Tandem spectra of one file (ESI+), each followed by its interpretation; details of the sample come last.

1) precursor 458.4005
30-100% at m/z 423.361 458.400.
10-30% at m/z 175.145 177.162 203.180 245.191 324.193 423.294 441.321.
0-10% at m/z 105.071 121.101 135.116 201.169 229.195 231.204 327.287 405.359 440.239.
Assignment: Best ion formula, uncertain: C30H52NO2+. Class: Prenol lipids. Retention time: 3.2 min.
Peaks:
121.101: C9H13+
135.116: C10H15+
203.180: C15H23+
229.195: C17H25+
423.361: C30H47O+ loss of H2O + NH3
458.400: C30H52NO2+ (precursor)
Chance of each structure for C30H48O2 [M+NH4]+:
Betulinaldehyde, C=C(C)C1CCC2(C=O)CCC3(C)C(CCC4C5(C)CCC(O)C(C)(C)C5CCC43C)C12: 14%
C=C(C=O)C1CCC2(C)CCC3(C)C(CCC4C5(C)CCC(O)C(C)(C)C5CCC43C)C12: 6%
3beta-Hydroxy-22(30)-hopen-29-al, C=C(C=O)C1CCC2(C)C1CCC1(C)C2CCC2C3(C)CCC(O)C(C)(C)C3CCC21C: 4%
something else: 76%

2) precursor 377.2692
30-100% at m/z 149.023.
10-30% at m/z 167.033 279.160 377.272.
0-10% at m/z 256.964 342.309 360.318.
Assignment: Likely formula C23H36O4 ([M+H]+, ion C23H37O4+). Retention time: 3.6 min.
Peaks:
149.023: C8H5O3+
167.033: C8H7O4+
279.160: C16H23O4+ loss of C7H14
377.272: C23H37O4+ (precursor)
Chance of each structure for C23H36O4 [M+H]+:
2-O-heptan-2-yl 1-O-octyl benzene-1,2-dicarboxylate, CCCCCCCCOC(=O)c1ccccc1C(=O)OC(C)CCCCC: 21%
CCCCCCCCOC(=O)c1ccccc1C(=O)OC(C)CCC(C)C: 10%
CCCCCCCCOC(=O)c1ccccc1C(=O)OC(C(C)C)C(C)C: 5%
2-pentadecoxycarbonylbenzoic acid, CCCCCCCCCCCCCCCOC(=O)c1ccccc1C(=O)O: 5%
something else: 59%

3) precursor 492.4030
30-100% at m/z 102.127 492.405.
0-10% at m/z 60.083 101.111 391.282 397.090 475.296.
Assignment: By mass alone: 102.127 C6H16N+. Ranked ion formulas (unconfirmed): C30H54NO4+ (score 0.15, explains 43%). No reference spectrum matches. Retention time: 3.7 min.

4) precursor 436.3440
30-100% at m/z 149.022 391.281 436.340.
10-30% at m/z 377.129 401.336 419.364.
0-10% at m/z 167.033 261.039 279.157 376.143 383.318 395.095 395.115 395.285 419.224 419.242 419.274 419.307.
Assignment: Composition C26H46NO4+; not identified further. This scan alone may not settle the call. Retention time: 3.2 min.

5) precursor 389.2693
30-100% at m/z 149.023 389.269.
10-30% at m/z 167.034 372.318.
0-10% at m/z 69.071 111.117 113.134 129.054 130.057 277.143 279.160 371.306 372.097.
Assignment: [M+H]+ of C24H36O4; a weak lead is 2-O-(2-cyclohexylethyl) 1-O-octyl benzene-1,2-dicarboxylate, CCCCCCCCOC(=O)c1ccccc1C(=O)OCCC1CCCCC1 or something close to it. Class: Benzene and substituted derivatives. Retention time: 3.5 min.
Peaks:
69.071: C5H9+
111.117: C8H15+
129.054: C6H9O3+
149.023: C8H5O3+
167.034: C8H7O4+
277.143: C16H21O4+
279.160: C16H23O4+
389.269: C24H37O4+ (precursor)
Chance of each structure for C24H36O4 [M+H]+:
2-O-(2-cyclohexylethyl) 1-O-octyl benzene-1,2-dicarboxylate, CCCCCCCCOC(=O)c1ccccc1C(=O)OCCC1CCCCC1: 14%
2-[(E)-hexadec-7-enoxy]carbonylbenzoic acid, CCCCCCCCC=CCCCCCCOC(=O)c1ccccc1C(=O)O: 11%
something else: 75%

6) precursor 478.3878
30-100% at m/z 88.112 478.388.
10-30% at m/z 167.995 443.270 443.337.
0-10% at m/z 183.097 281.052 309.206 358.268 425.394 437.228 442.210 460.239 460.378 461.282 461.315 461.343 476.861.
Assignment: Best ion formula, uncertain: C29H52NO4+. This scan alone may not settle the call. Retention time: 3.2 min.
Peaks:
88.112: C5H14N+
309.206: C18H29O4+
460.378: C29H50NO3+ loss of H2O
478.388: C29H52NO4+ (precursor)

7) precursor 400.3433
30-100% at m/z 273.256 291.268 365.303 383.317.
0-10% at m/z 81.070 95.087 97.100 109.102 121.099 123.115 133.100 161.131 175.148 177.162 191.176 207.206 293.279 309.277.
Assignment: Neutral losses: NH3 to 383.317. Ranked ion formulas (unconfirmed): C23H46NO4+ (score 0.90, explains 67%). Assuming C23H46NO4+: peaks explained: 383.317 C23H43O4+, 365.303 C23H41O3+, 309.277 C20H37O2+, 291.268 C20H35O+, 273.256 C20H33+, 175.148 C13H19+, 133.100 C10H13+, 81.070 C6H9+. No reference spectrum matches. Retention time: 3.3 min.

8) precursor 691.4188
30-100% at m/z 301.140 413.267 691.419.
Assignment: Best ion formula, uncertain: C40H60NaO8+. This scan alone may not settle the call. Retention time: 3.4 min.
Peaks:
301.140: C16H22NaO4+
691.419: C40H60NaO8+ (precursor)

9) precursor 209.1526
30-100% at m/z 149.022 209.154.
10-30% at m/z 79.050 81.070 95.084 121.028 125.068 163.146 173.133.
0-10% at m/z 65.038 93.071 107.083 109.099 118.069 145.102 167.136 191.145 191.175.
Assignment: Composition C13H21O2+; not identified further. This scan alone may not settle the call. Retention time: 3.3 min.

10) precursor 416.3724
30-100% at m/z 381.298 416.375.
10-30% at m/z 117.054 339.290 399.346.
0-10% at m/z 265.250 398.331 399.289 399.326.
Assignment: Neutral losses: NH3 to 399.346. By mass alone: 117.054 C5H9O3+. Formula: undetermined. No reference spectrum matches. Retention time: 3.4 min.

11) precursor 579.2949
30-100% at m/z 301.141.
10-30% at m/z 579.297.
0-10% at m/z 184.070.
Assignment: Best ion formula, uncertain: C32H44NaO8+. Retention time: 3.4 min.
Peaks:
301.141: C16H22NaO4+
579.297: C32H44NaO8+ (precursor)

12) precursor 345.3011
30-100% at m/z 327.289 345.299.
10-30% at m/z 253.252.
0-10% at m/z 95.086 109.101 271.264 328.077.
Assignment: A weak lead: MG 17:0, C20H40O4, [M+H]+. Retention time: 3.2 min.
Peaks:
95.086: C7H11+
253.252: C17H33O+ loss of C3H8O3
271.264: C17H35O2+ loss of C3H6O2
327.289: C20H39O3+ loss of H2O
345.299: C20H41O4+ (precursor)

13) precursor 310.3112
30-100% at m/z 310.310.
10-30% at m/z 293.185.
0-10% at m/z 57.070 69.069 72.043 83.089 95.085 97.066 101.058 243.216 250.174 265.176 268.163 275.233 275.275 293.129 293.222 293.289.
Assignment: Best ion formula, uncertain: C20H40NO+. Retention time: 3.6 min.

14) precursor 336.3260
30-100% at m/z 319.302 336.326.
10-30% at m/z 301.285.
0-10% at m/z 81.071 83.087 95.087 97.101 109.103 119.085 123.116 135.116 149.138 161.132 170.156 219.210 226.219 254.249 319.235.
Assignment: Composition C22H42NO+; not identified further. This scan alone may not settle the call. Retention time: 3.8 min.

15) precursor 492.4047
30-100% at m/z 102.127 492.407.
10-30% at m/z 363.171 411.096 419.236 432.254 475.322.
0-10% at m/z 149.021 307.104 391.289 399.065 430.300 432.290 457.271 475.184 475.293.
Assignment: Best ion formula, uncertain: C30H54NO4+. This scan alone may not settle the call. Retention time: 3.4 min.

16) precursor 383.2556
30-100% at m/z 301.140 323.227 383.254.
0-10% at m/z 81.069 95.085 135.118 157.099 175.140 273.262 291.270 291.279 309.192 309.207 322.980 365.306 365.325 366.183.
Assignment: Best ion formula, uncertain: C20H40KO4+. Another ion of the same compound would help confirm this. Retention time: 3.2 min.

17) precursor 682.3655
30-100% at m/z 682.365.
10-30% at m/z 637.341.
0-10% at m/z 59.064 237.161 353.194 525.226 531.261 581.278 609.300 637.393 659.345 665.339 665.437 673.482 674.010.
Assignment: Neutral losses: NH3 to 665.339, CH3NO to 637.341. Formula: undetermined. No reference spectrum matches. Retention time: 3.4 min.

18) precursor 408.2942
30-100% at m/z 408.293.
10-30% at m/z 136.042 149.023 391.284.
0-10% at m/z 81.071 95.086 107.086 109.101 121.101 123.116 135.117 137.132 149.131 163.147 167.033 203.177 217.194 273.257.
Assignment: Likely formula C24H41NO2S ([M+H]+, ion C24H42NO2S+). Retention time: 3.4 min.
Peaks:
81.071: C6H9+
95.086: C7H11+
107.086: C8H11+
109.101: C8H13+
121.101: C9H13+
123.116: C9H15+
135.117: C10H15+
136.042: C4H10NO2S+
137.132: C10H17+
149.131: C11H17+
217.194: C16H25+
273.257: C20H33+
408.293: C24H42NO2S+ (precursor)
Chance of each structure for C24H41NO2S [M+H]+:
COC(=O)C(CS)NCC=C(C)CCC=C(C)CCC=C(C)CCC=C(C)C: 48%
COC(=O)C(N)CSCC=C(C)CCC=C(C)CCC=C(C)CCC=C(C)C: 5%
COC(=O)C(N)CSC(C=C(C)CCC=C(C)C)CC=C(C)CCC=C(C)C: 4%
something else: 43%

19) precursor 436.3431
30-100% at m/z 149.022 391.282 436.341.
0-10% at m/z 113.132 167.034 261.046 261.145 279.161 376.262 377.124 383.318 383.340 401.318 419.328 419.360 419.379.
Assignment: Likely formula C26H42O4 ([M+NH4]+, ion C26H46NO4+). Class: Benzene and substituted derivatives. This scan alone may not settle the call. Retention time: 3.7 min.
Peaks:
113.132: C8H17+
167.034: C8H7O4+
376.262: C23H36O4+•
391.282: C24H39O4+ loss of C2H7N
436.341: C26H46NO4+ (precursor)

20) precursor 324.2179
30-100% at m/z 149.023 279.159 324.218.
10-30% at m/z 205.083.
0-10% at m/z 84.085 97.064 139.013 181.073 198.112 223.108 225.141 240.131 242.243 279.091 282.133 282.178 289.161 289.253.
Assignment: Best ion formula, uncertain: C18H30NO4+. The call may need more than this one scan. Retention time: 3.4 min.
Peaks:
149.023: C8H5O3+
198.112: C10H16NO3+
279.159: C16H23O4+ loss of C2H7N
324.218: C18H30NO4+ (precursor)

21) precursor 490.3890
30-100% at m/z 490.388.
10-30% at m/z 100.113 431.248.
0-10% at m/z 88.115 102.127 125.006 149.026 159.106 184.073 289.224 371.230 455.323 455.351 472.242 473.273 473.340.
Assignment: Best ion formula, uncertain: C30H52NO4+. This scan alone may not settle the call. Retention time: 3.4 min.

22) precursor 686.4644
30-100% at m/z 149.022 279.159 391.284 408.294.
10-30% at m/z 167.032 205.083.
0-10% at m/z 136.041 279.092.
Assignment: Best ion formula, uncertain: C40H64NO8+. Another ion of the same compound would help confirm this. Retention time: 3.4 min.
Peaks:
279.159: C16H23O4+
391.284: C24H39O4+
408.294: C20H42NO7+

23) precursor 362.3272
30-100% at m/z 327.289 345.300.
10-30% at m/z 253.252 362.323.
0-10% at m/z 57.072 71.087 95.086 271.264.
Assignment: Probably MG 17:0, C20H40O4, as [M+NH4]+. Retention time: 3.2 min.
Peaks:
95.086: C7H11+
253.252: C17H33O+
271.264: C17H35O2+ loss of C3H9NO2
327.289: C20H39O3+ loss of H2O + NH3
345.300: C20H41O4+ loss of NH3
362.323: C20H44NO4+ (precursor)

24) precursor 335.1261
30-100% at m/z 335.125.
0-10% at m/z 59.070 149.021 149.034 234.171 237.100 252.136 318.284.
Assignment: Composition C19H20NaO4+; not identified further. This scan alone may not settle the call. Retention time: 3.2 min.

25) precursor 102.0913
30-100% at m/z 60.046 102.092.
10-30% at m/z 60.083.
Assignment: Best ion formula, uncertain: C5H12NO+. Retention time: 3.5 min.

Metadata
Organism: Homo sapiens
Dose: 200 µM oleate for 24 h
Treatment: BSA-oleate
Strain: HuH-7_Lok
Medium: delipidated serum DMEM
Material: HuH-7_Lok liver cell line cells
Genotype: TM6SF2 knockdown (shRNA)
Title: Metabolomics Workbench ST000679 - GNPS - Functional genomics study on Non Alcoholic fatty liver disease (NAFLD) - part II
Tags: Metabolomics Workbench, ST000679, MS analysis
